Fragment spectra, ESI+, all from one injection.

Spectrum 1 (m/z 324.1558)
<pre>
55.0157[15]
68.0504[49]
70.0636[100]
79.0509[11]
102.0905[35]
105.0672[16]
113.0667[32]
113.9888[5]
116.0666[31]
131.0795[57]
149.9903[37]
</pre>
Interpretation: Fragments with one fitting formula: 70.0636 C4H8N+, 68.0504 C4H6N+, 55.0157 C3H3O+. Possible markers: 70.0636 (proline immonium). No formula scored well. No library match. Elutes at 21.5 min.

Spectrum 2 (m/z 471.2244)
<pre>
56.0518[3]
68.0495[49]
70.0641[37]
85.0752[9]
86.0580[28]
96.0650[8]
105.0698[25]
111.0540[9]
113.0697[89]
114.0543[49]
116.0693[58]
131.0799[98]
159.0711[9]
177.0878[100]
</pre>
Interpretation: Fragments with one fitting formula: 116.0693 C5H10NO2+, 86.0580 C4H8NO+, 85.0752 C4H9N2+, 70.0641 C4H8N+, 68.0495 C4H6N+. Possible markers: 70.0641 (proline immonium). No formula scored well. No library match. Elutes at 21.6 min.

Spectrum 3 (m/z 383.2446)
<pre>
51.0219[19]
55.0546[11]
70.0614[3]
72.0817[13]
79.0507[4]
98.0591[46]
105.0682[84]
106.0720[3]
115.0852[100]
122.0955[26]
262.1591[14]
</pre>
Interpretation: Fragments with one fitting formula: 115.0852 C5H11N2O+, 72.0817 C4H10N+, 55.0546 C4H7+. Formula candidates: C22H31N4O2+ (94% of fragment height). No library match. Elutes at 21.6 min.

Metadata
Source: Streptomyces sp.
MS platform: 6530A Q-TOF LC/MS
Latitude and longitude as deposited: 18.06 N, 89.48 W
Strain: KL118A
Project: Mexican Actinobacterial Isolates
